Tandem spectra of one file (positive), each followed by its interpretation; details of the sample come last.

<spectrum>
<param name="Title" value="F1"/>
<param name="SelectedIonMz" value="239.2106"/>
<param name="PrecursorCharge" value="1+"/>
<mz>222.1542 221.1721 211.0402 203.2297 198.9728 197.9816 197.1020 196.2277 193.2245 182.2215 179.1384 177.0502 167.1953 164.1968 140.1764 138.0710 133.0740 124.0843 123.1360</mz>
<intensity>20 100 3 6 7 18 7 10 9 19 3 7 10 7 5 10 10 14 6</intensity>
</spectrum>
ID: Composition C14H27N2O+; not identified further. A better scan would help confirm this. Some main peaks are unassigned, so the spectrum may be mixed. Retention 1.8 min.

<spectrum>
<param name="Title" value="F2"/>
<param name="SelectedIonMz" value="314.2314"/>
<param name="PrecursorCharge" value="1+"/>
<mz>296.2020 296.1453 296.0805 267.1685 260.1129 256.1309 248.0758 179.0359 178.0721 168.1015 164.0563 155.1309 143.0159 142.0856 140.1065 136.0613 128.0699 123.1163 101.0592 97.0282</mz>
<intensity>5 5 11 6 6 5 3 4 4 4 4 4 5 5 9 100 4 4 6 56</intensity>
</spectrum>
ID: Tentative composition C17H32NO4+. A better scan would help confirm this. Retention 2.9 min.

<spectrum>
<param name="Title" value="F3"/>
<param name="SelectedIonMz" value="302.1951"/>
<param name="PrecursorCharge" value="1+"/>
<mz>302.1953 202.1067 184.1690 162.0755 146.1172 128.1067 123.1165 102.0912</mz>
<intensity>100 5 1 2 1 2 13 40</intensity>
<label>"C15H28NO5+ precursor" "C9H16NO4+" "" "C6H12NO4+" "" "C7H14NO+" "C9H15+" "C5H12NO+"</label>
</spectrum>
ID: [M+H]+ of C15H27NO5; a weak lead is CC1(C)CC(OC(=O)CCC(=O)O)CC(C)(C)N1CCO or something close to it. Estimated probability 0.51. Retention 2.8 min.
Structure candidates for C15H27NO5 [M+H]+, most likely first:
  0.30 CC1(C)CC(O)CC(C)(C)N1CCOC(=O)CCC(=O)O
  0.30 CC1(C)CC(OC(=O)CCC(=O)O)CC(C)(C)N1CCO
  0.40 not listed

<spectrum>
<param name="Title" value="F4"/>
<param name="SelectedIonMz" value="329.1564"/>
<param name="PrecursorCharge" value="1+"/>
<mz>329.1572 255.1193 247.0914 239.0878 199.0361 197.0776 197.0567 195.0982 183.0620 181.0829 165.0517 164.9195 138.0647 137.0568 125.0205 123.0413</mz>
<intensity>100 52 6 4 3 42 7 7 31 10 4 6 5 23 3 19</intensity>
<label>"C14H26NaO7+ precursor" "C11H20NaO5+ (loss of C3H6O2)" "" "C10H16NaO5+ (loss of C4H10O2)" "" "C8H14NaO4+" "" "C9H16NaO3+" "C7H12NaO4+" "C8H14NaO3+" "C7H10NaO3+" "" "" "C6H10NaO2+" "C4H6NaO3+" "C5H8NaO2+"</label>
</spectrum>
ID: Ion C14H26NaO7+, likely [M+Na]+ of C14H26O7; structure open. Estimated probability 0.72. Retention 3.4 min.

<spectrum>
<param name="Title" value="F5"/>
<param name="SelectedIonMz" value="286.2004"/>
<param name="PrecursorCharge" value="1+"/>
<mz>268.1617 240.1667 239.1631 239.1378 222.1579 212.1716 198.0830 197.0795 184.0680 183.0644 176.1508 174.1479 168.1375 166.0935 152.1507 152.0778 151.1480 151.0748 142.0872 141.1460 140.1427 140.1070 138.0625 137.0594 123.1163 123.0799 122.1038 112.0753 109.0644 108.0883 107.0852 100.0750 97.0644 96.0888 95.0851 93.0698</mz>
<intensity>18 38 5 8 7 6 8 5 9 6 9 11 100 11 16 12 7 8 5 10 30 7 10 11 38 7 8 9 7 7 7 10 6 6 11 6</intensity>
<label>"" "" "C14H23O3+ (loss of CH5NO)" "" "" "" "" "" "" "" "" "C9H20NO2+" "C10H18NO+" "" "" "" "C11H19+" "C9H11O2+" "" "" "C9H18N+" "C8H14NO+" "" "C8H9O2+" "C9H15+" "C8H11O+" "" "C6H10NO+" "C7H9O+" "" "C8H11+" "C5H10NO+" "C6H9O+" "" "C7H11+" "C7H9+"</label>
</spectrum>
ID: Composition C15H28NO4+; not identified further. A better scan would help confirm this. Estimated probability 0.90. Retention 2.8 min.

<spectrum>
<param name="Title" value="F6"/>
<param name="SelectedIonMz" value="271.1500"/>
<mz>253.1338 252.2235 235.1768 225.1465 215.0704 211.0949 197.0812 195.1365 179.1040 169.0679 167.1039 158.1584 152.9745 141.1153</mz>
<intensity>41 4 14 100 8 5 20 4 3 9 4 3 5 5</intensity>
<label>"" "" "" "C9H17N6O+ (loss of CH2O2)" "" "" "" "" "" "" "C6H11N6+" "" "" ""</label>
</spectrum>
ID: Tentative composition C10H19N6O3+. Class: Carboxylic acids and derivatives. Estimated probability 0.58. Retention 3.0 min.
Structure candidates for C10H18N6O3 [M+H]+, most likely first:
  0.13 CCNc1nc(NCC(=O)O)nc(NC(C)CO)n1 (in silico)
  0.87 not listed

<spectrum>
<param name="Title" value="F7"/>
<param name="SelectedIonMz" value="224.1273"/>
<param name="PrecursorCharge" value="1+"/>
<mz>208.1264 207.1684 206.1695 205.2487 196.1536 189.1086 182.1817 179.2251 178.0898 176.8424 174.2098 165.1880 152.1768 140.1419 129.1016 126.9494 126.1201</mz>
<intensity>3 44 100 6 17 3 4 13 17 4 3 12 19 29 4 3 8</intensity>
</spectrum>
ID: Tentative composition C12H18NO3+. Some main peaks are unassigned, so the spectrum may be mixed. Retention 2.7 min.

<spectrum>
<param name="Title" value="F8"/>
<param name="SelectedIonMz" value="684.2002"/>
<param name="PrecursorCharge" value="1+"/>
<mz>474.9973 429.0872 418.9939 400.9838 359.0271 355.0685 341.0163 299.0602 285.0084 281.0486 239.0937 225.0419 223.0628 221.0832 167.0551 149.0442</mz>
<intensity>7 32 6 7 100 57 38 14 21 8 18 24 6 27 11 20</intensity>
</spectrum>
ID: Reads as siloxane background ion. Estimated probability 0.95. Retention 2.3 min.

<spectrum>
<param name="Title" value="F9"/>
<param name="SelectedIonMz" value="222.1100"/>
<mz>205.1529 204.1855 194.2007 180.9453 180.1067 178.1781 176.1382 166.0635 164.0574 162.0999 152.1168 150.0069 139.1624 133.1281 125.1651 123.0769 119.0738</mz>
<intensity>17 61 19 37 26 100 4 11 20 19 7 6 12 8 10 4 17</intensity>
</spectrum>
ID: Tentative composition C12H16NO3+. A better scan would help confirm this. Some main peaks are unassigned, so the spectrum may be mixed. Retention 1.6 min.

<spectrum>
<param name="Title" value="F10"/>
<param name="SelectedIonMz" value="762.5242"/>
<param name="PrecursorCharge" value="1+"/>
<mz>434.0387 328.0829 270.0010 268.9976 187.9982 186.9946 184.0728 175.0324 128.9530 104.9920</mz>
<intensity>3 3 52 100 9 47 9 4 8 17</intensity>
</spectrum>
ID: Tentative composition C40H77NO10P+. Retention 3.3 min.

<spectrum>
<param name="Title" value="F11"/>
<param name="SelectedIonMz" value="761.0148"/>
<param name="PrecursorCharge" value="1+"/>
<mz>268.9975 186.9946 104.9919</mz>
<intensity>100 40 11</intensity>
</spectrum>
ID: Likely salt cluster ion: C18H27O18Na10+. Estimated probability 0.85. Retention 3.3 min.

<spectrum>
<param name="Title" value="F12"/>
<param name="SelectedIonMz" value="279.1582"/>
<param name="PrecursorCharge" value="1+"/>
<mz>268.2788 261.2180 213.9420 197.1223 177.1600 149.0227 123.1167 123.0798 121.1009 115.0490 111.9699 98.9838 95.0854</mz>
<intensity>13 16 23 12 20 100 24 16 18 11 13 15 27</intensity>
<label>"" "" "" "" "" "C8H5O3+" "C9H15+" "C8H11O+" "C9H13+" "" "" "" "C7H11+"</label>
</spectrum>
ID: Ion C16H23O4+, likely [M+H]+ of C16H22O4; structure open. Class: Benzene and substituted derivatives. Estimated probability 0.86. Retention 2.5 min.
Structure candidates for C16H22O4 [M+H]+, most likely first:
  0.13 Dibutyl phthalate, CCCCOC(=O)c1ccccc1C(=O)OCCCC
  0.03 Diisobutyl phthalate, CC(C)COC(=O)c1ccccc1C(=O)OCC(C)C
  0.84 not listed

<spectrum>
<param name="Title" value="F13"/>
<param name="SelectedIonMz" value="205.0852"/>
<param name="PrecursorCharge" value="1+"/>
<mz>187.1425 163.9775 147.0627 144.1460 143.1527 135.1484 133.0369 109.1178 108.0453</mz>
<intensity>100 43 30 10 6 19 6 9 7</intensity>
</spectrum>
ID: Tentative composition C12H13O3+. Another ion of the same compound would help confirm this. Some main peaks are unassigned, so the spectrum may be mixed. Retention 2.6 min.

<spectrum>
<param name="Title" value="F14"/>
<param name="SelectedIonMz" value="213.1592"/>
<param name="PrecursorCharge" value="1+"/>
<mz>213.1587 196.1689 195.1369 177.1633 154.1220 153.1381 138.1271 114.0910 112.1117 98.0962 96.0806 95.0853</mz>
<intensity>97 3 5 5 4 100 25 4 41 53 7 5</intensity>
<label>"C11H21N2O2+ precursor" "" "" "" "C9H16NO+ (loss of C2H5NO)" "C9H17N2+ (loss of C2H4O2)" "C9H16N+ (loss of C2H5NO2)" "C6H12NO+ (loss of C5H9NO)" "C7H14N+" "C6H12N+" "C6H10N+" "C7H11+"</label>
</spectrum>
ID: Ion C11H21N2O2+, likely [M+H]+ of C11H20N2O2; structure open. Estimated probability 0.89. Retention 1.8 min.

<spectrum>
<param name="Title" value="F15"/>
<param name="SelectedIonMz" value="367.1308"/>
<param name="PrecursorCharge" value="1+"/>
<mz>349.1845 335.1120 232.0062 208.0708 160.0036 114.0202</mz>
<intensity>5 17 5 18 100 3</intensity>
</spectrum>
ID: Tentatively COC(=O)C(NC(=O)Cc1ccccc1)C1NC(C(=O)O)C(C)(C)S1 (C17H22N2O5S, [M+H]+). A better scan would help confirm this. Estimated probability 0.67. Retention 2.9 min.
Structure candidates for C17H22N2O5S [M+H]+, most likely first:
  0.67 COC(=O)C(NC(=O)Cc1ccccc1)C1NC(C(=O)O)C(C)(C)S1
  0.33 not listed

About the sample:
Sample origin: Homo sapiens
Mass spectrometer: LTQ Orbitrap Velos
Material: primary human airway epithelial cells
Method: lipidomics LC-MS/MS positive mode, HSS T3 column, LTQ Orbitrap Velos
Time: 36 h
Treatment: mock infection
Project: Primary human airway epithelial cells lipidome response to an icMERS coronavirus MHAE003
